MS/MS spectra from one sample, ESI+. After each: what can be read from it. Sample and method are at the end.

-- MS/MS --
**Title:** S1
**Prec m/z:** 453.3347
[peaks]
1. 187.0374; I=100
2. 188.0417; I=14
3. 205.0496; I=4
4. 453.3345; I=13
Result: Best ion formula, uncertain: C28H46NaO3+. It comes off at 638 s.
Ranked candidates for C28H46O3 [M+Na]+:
  Cc1c(O)cc2c(c1C=O)OC(C)(CCCC(C)CCCC(C)CCCC(C)C)CC2, p=0.11
  Cc1cc(O)c(C=O)c2c1OC(C)(CCCC(C)CCCC(C)CCCC(C)C)CC2, p=0.10
  CC(=O)c1c(O)ccc2c1OC(C)(CCCC(C)CCCC(C)CCCC(C)C)CC2, p=0.06
  CC(=O)c1cc2c(cc1O)OC(C)(CCCC(C)CCCC(C)CCCC(C)C)CC2, p=0.04
  other, p=0.69

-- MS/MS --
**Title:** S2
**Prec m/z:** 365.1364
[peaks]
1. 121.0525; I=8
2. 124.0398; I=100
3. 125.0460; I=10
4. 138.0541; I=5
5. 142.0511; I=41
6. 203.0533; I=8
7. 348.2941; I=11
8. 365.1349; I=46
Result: By mass alone: 142.0511 C6H8NO3+. Ranked ion formulas (unconfirmed): C17H21N2O7+ 0.60. If right, neutral C17H20N2O7, [M+H]+. It comes off at 512 s.

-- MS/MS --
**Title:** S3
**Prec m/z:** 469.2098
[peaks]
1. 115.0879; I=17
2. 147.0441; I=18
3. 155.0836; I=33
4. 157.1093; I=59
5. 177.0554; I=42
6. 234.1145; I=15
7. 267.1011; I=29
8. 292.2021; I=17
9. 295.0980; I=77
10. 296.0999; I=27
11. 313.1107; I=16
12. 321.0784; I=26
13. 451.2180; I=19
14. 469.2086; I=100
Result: Reads as calcium adduct ion (CaC18H36N3O7Na+). It comes off at 237 s.

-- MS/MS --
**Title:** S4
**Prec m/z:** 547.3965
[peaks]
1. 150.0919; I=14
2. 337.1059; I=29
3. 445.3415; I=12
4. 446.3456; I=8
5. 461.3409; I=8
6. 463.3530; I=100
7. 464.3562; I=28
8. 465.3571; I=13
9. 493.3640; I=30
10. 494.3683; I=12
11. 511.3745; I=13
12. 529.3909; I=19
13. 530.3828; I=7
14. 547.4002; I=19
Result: Precursor loses 2 H2O to 511.3745, 3 H2O to 493.3640. Likely formula C28H54N2O8 ([M+H]+, ion C28H55N2O8+). It comes off at 307 s.

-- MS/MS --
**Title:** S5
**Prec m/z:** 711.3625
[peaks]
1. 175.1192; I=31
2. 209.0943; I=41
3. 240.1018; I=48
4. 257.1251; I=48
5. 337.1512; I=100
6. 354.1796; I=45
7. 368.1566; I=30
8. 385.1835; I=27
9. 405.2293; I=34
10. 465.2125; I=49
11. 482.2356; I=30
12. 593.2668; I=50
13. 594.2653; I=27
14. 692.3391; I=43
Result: Unknown. It comes off at 228 s.

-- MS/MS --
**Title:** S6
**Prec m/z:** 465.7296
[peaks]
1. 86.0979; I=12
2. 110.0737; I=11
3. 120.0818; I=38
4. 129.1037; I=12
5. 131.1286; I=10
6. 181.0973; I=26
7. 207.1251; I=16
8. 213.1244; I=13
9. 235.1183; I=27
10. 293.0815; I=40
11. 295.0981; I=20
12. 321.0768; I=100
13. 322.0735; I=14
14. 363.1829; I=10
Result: By mass alone: 129.1037 C6H13N2O+, 120.0818 C8H10N+, 86.0979 C5H12N+. It comes off at 223 s.

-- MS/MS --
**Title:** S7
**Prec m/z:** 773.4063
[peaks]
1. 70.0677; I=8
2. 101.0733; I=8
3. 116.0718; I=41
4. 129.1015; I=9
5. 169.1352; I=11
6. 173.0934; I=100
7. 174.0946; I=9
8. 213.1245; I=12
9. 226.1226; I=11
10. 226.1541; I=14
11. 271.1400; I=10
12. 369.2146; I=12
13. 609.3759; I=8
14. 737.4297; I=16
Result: Precursor loses HCl to 737.4297. By mass alone: 169.1352 C9H17N2O+, 116.0718 C5H10NO2+. It comes off at 260 s.

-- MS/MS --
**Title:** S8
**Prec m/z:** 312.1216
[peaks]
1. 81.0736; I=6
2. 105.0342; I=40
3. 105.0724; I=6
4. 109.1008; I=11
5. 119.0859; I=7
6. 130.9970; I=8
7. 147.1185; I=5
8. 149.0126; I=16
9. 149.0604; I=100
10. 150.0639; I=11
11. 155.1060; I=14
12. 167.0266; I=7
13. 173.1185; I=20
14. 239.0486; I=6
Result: Best ion formula, uncertain: C16H19NNaO4+. It comes off at 332 s.

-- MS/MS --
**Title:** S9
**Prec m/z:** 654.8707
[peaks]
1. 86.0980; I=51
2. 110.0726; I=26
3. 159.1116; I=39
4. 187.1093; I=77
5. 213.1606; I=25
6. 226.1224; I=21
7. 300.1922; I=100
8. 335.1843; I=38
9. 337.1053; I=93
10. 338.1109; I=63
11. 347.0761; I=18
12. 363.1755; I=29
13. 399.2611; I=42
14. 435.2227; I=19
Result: Unassigned. It comes off at 251 s.

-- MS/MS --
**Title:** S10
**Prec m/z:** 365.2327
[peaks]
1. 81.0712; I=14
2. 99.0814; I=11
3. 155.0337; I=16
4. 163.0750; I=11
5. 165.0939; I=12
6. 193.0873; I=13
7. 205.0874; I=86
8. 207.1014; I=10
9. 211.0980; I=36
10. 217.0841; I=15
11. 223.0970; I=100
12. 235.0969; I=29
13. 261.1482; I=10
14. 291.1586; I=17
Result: Likely formula C21H32O5 ([M+H]+, ion C21H33O5+). It comes off at 431 s.
Ranked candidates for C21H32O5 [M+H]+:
  CC(C)=CCC1=C(O)C(O)(CCC(C)C)C(=O)C(C(=O)CC(C)C)=C1O, p=0.28
  CC(C)=CCC(O)C1(O)C(O)=C(C(=O)CC(C)C)C(=O)C1CC=C(C)C, p=0.18
  CCC(C)C(=O)C1C(=O)C(CC=C(C)C)C(O)C(O)(CC=C(C)C)C1=O, p=0.04
  other, p=0.50

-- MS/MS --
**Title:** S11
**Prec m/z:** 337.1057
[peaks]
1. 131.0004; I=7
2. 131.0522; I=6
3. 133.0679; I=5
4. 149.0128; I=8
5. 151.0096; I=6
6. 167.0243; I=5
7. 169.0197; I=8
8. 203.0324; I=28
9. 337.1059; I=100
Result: Best ion formula, uncertain: C18H18NaO5+. It comes off at 480 s.

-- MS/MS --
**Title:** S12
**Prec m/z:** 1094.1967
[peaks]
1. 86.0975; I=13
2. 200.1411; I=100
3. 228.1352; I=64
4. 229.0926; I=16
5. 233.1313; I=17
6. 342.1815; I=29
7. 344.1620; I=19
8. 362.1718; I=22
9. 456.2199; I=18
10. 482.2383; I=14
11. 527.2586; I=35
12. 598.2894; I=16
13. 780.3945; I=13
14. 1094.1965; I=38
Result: By mass alone: 86.0975 C5H12N+. It comes off at 258 s.

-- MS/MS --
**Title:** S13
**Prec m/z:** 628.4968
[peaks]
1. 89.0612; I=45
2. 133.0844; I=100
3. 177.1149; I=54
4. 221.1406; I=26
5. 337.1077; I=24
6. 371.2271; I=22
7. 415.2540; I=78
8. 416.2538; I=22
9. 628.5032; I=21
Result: Best ion formula, uncertain: C32H70NO10+. It comes off at 507 s.

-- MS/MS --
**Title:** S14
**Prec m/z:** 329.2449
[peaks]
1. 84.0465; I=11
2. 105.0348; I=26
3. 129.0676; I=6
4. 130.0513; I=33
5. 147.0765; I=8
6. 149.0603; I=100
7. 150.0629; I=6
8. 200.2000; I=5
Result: Tentatively 5-amino-2-(dodecanoylamino)-5-oxopentanoic acid, CCCCCCCCCCCC(=O)NC(CCC(N)=O)C(=O)O or a related isomer (C17H32N2O4, [M+H]+). Class: Carboxylic acids and derivatives. It comes off at 363 s.
Ranked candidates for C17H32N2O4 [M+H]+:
  5-amino-2-(dodecanoylamino)-5-oxopentanoic acid, CCCCCCCCCCCC(=O)NC(CCC(N)=O)C(=O)O, p=0.53
  other, p=0.47

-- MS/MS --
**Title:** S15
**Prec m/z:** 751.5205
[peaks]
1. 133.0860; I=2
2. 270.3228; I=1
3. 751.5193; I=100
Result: Likely formula C37H76O13 ([M+Na]+, ion C37H76NaO13+). Class: Organooxygen compounds. Another ion of the same compound would help confirm this. It comes off at 482 s.

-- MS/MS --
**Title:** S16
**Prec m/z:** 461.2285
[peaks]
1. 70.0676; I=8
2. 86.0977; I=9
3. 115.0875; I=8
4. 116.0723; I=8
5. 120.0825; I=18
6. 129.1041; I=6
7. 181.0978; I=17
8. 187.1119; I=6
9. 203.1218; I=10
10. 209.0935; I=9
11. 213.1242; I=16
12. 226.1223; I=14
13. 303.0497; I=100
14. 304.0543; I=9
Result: By mass alone: 120.0825 C8H10N+, 115.0875 C5H11N2O+, 86.0977 C5H12N+. It comes off at 230 s.

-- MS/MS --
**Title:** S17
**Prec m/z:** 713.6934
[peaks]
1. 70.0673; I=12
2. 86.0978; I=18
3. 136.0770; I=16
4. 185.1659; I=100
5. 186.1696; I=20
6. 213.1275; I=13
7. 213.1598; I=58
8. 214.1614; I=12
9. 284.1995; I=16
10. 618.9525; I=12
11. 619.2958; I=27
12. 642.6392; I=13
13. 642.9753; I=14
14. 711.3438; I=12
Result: By mass alone: 136.0770 C8H10NO+, 86.0978 C5H12N+. It comes off at 233 s.

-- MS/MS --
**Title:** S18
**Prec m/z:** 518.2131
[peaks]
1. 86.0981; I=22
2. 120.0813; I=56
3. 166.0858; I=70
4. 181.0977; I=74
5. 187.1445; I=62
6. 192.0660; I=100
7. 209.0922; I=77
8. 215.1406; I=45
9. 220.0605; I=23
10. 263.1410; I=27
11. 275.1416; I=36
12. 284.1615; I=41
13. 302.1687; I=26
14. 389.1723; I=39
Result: Precursor loses C5H7NO3 to 389.1723. By mass alone: 120.0813 C8H10N+. It comes off at 215 s.

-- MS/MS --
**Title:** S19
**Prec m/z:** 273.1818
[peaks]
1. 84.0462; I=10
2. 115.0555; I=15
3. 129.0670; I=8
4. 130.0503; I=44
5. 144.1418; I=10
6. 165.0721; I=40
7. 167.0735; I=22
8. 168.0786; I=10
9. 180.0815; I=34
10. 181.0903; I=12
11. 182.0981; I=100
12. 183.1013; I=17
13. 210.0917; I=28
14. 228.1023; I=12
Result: Composition C13H25N2O4+; not identified further. Some main peaks are unassigned, so the spectrum may be mixed. It comes off at 268 s.

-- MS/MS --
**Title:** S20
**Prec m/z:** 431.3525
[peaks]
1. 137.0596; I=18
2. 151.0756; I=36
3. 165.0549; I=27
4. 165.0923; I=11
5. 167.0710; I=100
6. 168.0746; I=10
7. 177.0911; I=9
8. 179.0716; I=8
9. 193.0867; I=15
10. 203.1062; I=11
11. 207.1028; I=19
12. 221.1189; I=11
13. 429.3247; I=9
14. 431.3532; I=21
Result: Likely formula C28H46O3 ([M+H]+, ion C28H47O3+). It comes off at 638 s.
Ranked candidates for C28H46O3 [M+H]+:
  CC1=C(C)C2=C(CCC(C)(CCCC(C)CCCC(C)CCCC(C)C)O2)C(=O)C1=O, p=0.11
  CC(=CCC1=C(O)C(C)=C(C)C(=O)C1=O)CCCC(C)CCCC(C)CCCC(C)C, p=0.06
  Cc1c(O)cc2c(c1C)OC(C)(CCCC(C)CCCC(C)CCCC(C)C)CC2=O, p=0.05
  Cc1c(O)cc2c(c1C=O)OC(C)(CCCC(C)CCCC(C)CCCC(C)C)CC2, p=0.03
  other, p=0.75

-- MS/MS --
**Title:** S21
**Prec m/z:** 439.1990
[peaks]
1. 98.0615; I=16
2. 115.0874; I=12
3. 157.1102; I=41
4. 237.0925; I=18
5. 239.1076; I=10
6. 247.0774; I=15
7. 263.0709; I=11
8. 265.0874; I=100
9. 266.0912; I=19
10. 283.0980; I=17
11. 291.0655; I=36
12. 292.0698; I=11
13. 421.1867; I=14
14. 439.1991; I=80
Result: Tentatively NC(N)=NCCCCNC(=O)C1c2cc(C=CC(=O)O)ccc2OC1c1ccc(O)cc1 or a related isomer (C23H26N4O5, [M+H]+). It comes off at 239 s.
Ranked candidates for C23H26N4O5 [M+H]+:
  NC(N)=NCCCCNC(=O)C1c2cc(C=CC(=O)O)ccc2OC1c1ccc(O)cc1, p=0.38
  NC(N)=NCCCCNC(=O)C=Cc1ccc2c(c1)C(C(=O)O)C(c1ccc(O)cc1)O2, p=0.07
  N=C(N)NCCCCNC(=O)C1C(=Cc2ccc(O)cc2)C(=O)OC1c1ccc(O)cc1 (in silico), p=0.03
  other, p=0.52

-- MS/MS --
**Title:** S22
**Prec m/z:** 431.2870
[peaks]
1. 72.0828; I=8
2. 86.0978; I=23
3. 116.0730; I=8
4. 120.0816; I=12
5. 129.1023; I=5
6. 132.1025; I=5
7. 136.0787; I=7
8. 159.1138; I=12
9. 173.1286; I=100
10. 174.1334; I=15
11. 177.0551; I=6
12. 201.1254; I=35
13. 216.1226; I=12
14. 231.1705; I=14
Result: Likely formula C20H38N4O6 ([M+H]+, ion C20H39N4O6+). It comes off at 232 s.

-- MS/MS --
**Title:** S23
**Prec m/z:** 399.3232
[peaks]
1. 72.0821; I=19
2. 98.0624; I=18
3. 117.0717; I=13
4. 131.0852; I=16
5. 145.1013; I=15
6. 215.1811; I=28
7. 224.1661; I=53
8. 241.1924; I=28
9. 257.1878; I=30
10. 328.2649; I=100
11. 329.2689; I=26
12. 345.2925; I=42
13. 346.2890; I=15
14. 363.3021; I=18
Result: Precursor loses 2 H2O to 363.3021, 3 H2O to 345.2925. Likely formula C22H42N2O4 ([M+H]+, ion C22H43N2O4+). It comes off at 271 s.

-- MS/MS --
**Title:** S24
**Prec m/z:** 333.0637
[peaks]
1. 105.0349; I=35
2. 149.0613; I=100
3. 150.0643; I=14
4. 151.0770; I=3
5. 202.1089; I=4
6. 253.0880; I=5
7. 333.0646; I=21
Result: [M+Na]+ of C12H14N4O4S, probably Sulfadimethoxine, COc1cc(NS(=O)(=O)c2ccc(N)cc2)nc(OC)n1. Class: Benzene and substituted derivatives. Another ion of the same compound would help confirm this. It comes off at 261 s.

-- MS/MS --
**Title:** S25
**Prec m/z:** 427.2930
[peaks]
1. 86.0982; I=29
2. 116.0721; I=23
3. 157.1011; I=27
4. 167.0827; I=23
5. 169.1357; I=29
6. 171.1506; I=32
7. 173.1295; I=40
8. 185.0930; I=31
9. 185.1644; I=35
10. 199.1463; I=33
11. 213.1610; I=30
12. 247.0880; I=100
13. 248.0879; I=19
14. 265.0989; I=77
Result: Best ion formula, uncertain: C21H39N4O5+. It comes off at 221 s.

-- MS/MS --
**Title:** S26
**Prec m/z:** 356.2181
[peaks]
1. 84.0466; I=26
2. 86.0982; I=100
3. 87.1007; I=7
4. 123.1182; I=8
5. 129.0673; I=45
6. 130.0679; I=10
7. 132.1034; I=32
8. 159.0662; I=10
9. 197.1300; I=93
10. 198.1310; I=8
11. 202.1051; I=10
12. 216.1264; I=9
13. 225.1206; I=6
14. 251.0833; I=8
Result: By mass alone: 132.1034 C6H14NO2+, 123.1182 C9H15+. It comes off at 240 s.

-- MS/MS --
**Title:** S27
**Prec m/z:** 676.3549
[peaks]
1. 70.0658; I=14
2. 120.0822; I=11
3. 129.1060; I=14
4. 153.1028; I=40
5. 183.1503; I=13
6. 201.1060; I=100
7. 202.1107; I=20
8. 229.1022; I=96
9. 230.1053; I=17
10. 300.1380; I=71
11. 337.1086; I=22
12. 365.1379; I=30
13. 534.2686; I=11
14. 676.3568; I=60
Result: By mass alone: 120.0822 C8H10N+, 70.0658 C4H8N+. It comes off at 222 s.

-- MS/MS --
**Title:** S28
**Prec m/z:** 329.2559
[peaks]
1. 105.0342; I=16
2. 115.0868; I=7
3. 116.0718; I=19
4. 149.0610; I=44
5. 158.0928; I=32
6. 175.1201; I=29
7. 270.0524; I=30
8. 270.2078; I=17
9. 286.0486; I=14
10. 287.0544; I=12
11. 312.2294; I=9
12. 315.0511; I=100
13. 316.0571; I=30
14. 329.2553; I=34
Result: Likely formula C16H32N4O3 ([M+H]+, ion C16H33N4O3+). It comes off at 298 s.

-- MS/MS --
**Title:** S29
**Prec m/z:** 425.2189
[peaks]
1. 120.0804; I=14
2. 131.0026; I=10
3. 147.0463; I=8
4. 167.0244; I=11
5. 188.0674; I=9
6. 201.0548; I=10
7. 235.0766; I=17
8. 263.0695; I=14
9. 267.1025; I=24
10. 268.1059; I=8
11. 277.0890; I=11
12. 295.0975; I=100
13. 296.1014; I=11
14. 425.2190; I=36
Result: Likely formula C23H28N4O4 ([M+H]+, ion C23H29N4O4+). It comes off at 264 s.

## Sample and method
Source given for the study: food fermentation metagenome
Mass spectrometer: maXis
Preparation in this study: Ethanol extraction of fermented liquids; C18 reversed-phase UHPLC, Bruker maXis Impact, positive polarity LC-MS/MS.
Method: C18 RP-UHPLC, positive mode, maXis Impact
Extract: ethanol
Dataset: GFOP - Food - Plate3 fermentedLQ
Accession: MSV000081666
